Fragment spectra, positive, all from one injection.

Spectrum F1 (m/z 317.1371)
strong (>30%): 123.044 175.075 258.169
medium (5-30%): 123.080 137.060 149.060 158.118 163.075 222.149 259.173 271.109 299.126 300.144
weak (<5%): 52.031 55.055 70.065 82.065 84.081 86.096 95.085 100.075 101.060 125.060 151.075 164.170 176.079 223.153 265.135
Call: Tentative composition C18H21O5+. Eluted at 2.5 min.

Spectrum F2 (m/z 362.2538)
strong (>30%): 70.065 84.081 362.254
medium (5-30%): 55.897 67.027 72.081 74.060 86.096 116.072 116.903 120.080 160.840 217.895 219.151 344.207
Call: Tentative composition C18H36NO6+. The call may need more than this one scan. Confidence 0.63. Eluted at 2.5 min.

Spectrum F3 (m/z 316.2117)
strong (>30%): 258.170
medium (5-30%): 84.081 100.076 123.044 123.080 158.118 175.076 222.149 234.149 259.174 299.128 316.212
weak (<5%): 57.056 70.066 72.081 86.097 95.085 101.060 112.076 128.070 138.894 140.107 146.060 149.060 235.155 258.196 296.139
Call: Tentative composition C16H30NO5+. Confidence 0.66. Eluted at 2.5 min.
Peaks: 84.081 C5H10N+ | 100.076 C5H10NO+ | 123.044 C7H7O2+ (C9H23NO3 lost) | 123.080 C8H11O+ (C8H19NO4 lost) | 158.118 C8H16NO2+ (C8H14O3 lost) | 222.149 C13H20NO2+ (C3H10O3 lost) | 234.149 C14H20NO2+ (C2H10O3 lost) | 258.170 C13H24NO4+ (C3H6O lost) | 316.212 C16H30NO5+ (precursor)

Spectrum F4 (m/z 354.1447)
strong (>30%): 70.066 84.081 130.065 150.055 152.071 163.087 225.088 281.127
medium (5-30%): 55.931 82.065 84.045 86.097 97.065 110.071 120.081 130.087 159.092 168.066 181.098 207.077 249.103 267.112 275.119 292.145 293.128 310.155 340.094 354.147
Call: Tentatively Cc1ncc(CO)c(C2NC(C(=O)O)Cc3c2[nH]c2ccccc32)c1O (C19H19N3O4, [M+H]+). Confidence 0.52. Eluted at 2.6 min.
Candidates for C19H19N3O4 [M+H]+, with the chance of each: Cc1ncc(CO)c(C2NC(C(=O)O)Cc3c2[nH]c2ccccc32)c1O 0.52 | not listed 0.48
Peaks: 70.066 C4H8N+ | 82.065 C5H8N+ | 84.045 C4H6NO+ | 84.081 C5H10N+ | 86.097 C5H12N+ | 97.065 C6H9O+ | 110.071 C5H8N3+ | 120.081 C8H10N+ | 130.065 C9H8N+ | 130.087 C6H12NO2+ | 150.055 C8H8NO2+ | 152.071 C8H10NO2+ | 159.092 C10H11N2+ (C9H9NO4 lost) | 163.087 C9H11N2O+ (C10H9NO3 lost) | 168.066 C8H10NO3+ (C11H10N2O lost) | 181.098 C9H13N2O2+ (C10H7NO2 lost) | 225.088 C10H13N2O4+ (C9H7N lost) | 249.103 C16H13N2O+ (C3H7NO3 lost) | 267.112 C16H15N2O2+ (C3H5NO2 lost) | 292.145 C18H18N3O+ (CH2O3 lost) | 293.128 C18H17N2O2+ (CH3NO2 lost) | 310.155 C18H20N3O2+ (CO2 lost) | 354.147 C19H20N3O4+ (precursor)

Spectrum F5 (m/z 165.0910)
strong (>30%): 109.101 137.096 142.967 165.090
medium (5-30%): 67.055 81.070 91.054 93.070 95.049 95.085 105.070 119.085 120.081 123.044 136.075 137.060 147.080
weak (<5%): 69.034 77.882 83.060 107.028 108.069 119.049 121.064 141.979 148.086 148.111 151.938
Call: Mass differences fit CO to 137.096, CH2O2 to 119.085. Small ions: 137.096 C9H13O+, 137.060 C8H9O2+, 123.044 C7H7O2+, 120.081 C8H10N+, 119.085 C9H11+, 109.101 C8H13+, 105.070 C8H9+, 95.085 C7H11+, 95.049 C6H7O+, 93.070 C7H9+, 91.054 C7H7+, 81.070 C6H9+, 67.055 C5H7+. Often a marker: 120.081 (phenylalanine immonium); isomers are possible. No confident formula. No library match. Eluted at 2.6 min.

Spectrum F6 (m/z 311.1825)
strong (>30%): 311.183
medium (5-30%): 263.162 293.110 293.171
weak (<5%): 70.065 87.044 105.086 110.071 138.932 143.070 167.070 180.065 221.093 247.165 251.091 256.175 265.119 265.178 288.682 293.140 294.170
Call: Tentative composition C15H28NaO5+. A better scan would help confirm this. Eluted at 2.6 min.

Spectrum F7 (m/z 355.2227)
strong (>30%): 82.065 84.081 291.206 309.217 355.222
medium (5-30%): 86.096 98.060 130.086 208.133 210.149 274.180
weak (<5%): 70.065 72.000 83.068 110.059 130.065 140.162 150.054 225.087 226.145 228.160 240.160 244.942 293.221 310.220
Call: Tentative composition C18H31N2O5+. A better scan would help confirm this. Confidence 0.83. Eluted at 2.6 min.
Peaks: 82.065 C5H8N+ | 84.081 C5H10N+ | 86.096 C5H12N+ | 98.060 C5H8NO+ | 130.086 C6H12NO2+ | 208.133 C12H18NO2+ (C6H13NO3 lost) | 210.149 C12H20NO2+ (C6H11NO3 lost) | 274.180 C17H24NO2+ (CH7NO3 lost) | 291.206 C17H27N2O2+ (CH2O2 + H2O lost) | 309.217 C17H29N2O3+ (CH2O2 lost) | 355.222 C18H31N2O5+ (precursor)

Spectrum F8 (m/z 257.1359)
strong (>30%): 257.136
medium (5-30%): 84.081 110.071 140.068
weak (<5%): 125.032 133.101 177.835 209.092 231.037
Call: Tentative composition C16H18NO2+. What was isolated is the M+1 isotope of that ion. Eluted at 2.6 min.

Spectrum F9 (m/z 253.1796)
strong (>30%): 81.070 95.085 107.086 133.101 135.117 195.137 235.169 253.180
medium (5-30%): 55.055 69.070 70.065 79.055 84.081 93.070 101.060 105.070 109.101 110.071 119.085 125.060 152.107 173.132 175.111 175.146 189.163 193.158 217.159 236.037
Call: Mass differences fit H2O to 235.169, 2 H2O to 217.159, C2H4O2 to 193.158, CH2O2 + H2O to 189.163. Small ions: 135.117 C10H15+, 133.101 C10H13+, 125.060 C7H9O2+, 119.085 C9H11+, 109.101 C8H13+, 107.086 C8H11+, 105.070 C8H9+, 101.060 C5H9O2+, 95.085 C7H11+, 93.070 C7H9+, 81.070 C6H9+, 79.055 C6H7+, 69.070 C5H9+, 55.055 C4H7+. No confident formula. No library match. Eluted at 2.6 min.

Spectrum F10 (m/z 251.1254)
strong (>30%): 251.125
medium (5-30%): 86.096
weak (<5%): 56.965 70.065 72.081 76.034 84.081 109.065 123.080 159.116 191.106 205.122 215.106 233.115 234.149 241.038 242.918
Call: Mass differences fit H2O to 233.115. Small ions: 159.116 C12H15+, 123.080 C8H11O+, 109.065 C7H9O+, 86.096 C5H12N+, 84.081 C5H10N+, 72.081 C4H10N+, 70.065 C4H8N+. Often a marker: 86.096 (leucine or isoleucine immonium), 70.065 (proline immonium); isomers are possible. No confident formula. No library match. Eluted at 2.6 min.

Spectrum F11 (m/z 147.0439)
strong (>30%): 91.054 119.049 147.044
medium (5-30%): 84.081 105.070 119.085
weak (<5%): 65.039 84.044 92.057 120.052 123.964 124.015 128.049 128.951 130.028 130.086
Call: Mass differences fit CO to 119.049. Small ions: 91.054 C7H7+, 84.081 C5H10N+. Often a marker: 91.054 (benzyl or tropylium), 84.081 (lysine or pipecolate immonium); isomers are possible. No confident formula. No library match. Eluted at 2.6 min.

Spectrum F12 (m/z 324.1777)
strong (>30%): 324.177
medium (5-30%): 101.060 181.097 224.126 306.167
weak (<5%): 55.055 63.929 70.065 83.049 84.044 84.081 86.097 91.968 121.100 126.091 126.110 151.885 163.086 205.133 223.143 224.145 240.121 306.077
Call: Tentative composition C15H27NNaO5+. A better scan would help confirm this. Confidence 0.78. Eluted at 2.6 min.
Peaks: 55.055 C4H7+ | 70.065 C4H8N+ | 83.049 C5H7O+ | 84.044 C4H6NO+ | 84.081 C5H10N+ | 86.097 C5H12N+ | 101.060 C5H9O2+ | 121.100 C9H13+ | 126.091 C7H12NO+ (C8H15NaO4 lost) | 224.126 C10H19NNaO3+ (C5H8O2 lost) | 240.121 C10H19NNaO4+ (C5H8O lost) | 306.167 C15H25NNaO4+ (H2O lost) | 324.177 C15H27NNaO5+ (precursor)

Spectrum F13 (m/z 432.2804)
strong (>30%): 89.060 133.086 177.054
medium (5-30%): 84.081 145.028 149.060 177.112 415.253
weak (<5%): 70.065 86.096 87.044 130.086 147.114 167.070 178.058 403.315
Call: Likely Nonaethylene glycol, OCCOCCOCCOCCOCCOCCOCCOCCOCCO (C18H38O10, [M+NH4]+). Class: Organooxygen compounds. Confidence 0.84. Eluted at 2.6 min.
Candidates for C18H38O10 [M+NH4]+, with the chance of each: Nonaethylene glycol, OCCOCCOCCOCCOCCOCCOCCOCCOCCO 0.84 | not listed 0.16
Peaks: 87.044 C4H7O2+ | 89.060 C4H9O2+ from *CCOCCO | 133.086 C6H13O3+ from *CCOCCOCCO | 145.028 C9H5O2+ | 149.060 C9H9O2+ | 177.054 C10H9O3+ | 177.112 C8H17O4+ from *CCOCCOCCOCCO | 415.253 C18H39O10+ (NH3 lost)

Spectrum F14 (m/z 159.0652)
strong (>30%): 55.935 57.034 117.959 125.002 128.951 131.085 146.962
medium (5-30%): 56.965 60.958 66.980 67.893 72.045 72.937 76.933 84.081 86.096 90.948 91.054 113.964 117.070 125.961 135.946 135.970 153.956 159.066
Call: Small ions: 91.054 C7H7+, 57.034 C3H5O+. No confident formula. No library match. Eluted at 2.6 min.

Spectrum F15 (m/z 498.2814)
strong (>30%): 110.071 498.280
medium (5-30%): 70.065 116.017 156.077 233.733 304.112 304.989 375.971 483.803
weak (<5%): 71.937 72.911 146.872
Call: Tentative composition C24H40N3O8+. A better scan would help confirm this. Confidence 0.66. Eluted at 2.7 min.
Peaks: 70.065 C4H8N+ | 110.071 C5H8N3+ | 156.077 C6H10N3O2+ | 498.280 C24H40N3O8+ (precursor)

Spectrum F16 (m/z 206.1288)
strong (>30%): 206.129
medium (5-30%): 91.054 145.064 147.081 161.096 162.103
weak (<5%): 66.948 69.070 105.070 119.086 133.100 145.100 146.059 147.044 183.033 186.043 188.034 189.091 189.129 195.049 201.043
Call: Tentative composition C11H16N3O+. Confidence 0.60. Eluted at 2.7 min.
Peaks: 69.070 C5H9+ (C6H7N3O lost) | 91.054 C7H7+ (C4H9N3O lost) | 105.070 C8H9+ (C3H7N3O lost) | 119.086 C9H11+ (C2H5N3O lost) | 133.100 C10H13+ (CH3N3O lost) | 145.064 C10H9O+ (CH7N3 lost) | 146.059 C9H8NO+ (C2H8N2 lost) | 147.081 C10H11O+ (CH5N3 lost) | 162.103 C9H12N3+ (C2H4O lost) | 206.129 C11H16N3O+ (precursor)

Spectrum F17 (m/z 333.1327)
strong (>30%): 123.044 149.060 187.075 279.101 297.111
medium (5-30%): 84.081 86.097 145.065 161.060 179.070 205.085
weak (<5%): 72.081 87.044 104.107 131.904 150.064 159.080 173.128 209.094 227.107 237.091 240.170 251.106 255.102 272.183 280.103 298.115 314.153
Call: Mass differences fit 2 H2O to 297.111, 3 H2O to 279.101, C6H10O4 to 187.075. Small ions: 123.044 C7H7O2+, 86.097 C5H12N+, 84.081 C5H10N+. No confident formula. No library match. Eluted at 2.7 min.

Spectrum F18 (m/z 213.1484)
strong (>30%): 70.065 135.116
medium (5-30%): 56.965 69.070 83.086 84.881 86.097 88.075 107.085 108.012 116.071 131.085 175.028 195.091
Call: Small ions: 135.116 C10H15+, 107.085 C8H11+, 83.086 C6H11+, 69.070 C5H9+. No confident formula. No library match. Eluted at 2.7 min.

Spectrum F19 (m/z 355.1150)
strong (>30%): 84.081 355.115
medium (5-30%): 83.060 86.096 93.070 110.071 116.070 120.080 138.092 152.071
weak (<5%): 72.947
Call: Small ions: 152.071 C8H10NO2+, 120.080 C8H10N+, 116.070 C5H10NO2+, 110.071 C5H8N3+, 93.070 C7H9+, 86.096 C5H12N+, 84.081 C5H10N+, 83.060 C4H7N2+. Often a marker: 120.080 (phenylalanine immonium), 110.071 (histidine immonium), 86.096 (leucine or isoleucine immonium); isomers are possible. Ranked ion formulas (unconfirmed): C16H15N6O4+ (84% of fragment height). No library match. Eluted at 2.7 min.

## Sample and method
Organism or sample type: Mus musculus
Acquired on: Q Exactive
Preparation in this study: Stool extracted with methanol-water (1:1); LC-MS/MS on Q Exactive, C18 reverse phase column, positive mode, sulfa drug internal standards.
Sample metadata: time: pre sleep deprivation; method: C18 reverse phase, positive mode, Q Exactive; latitude and longitude as deposited: 42.06 N, 87.67 W; treatment: MV; material: stool; extract: methanol-water (1:1); sleep: sleep deprivation; strain: C57BL/6N
Dataset: ONR Primary - Stool
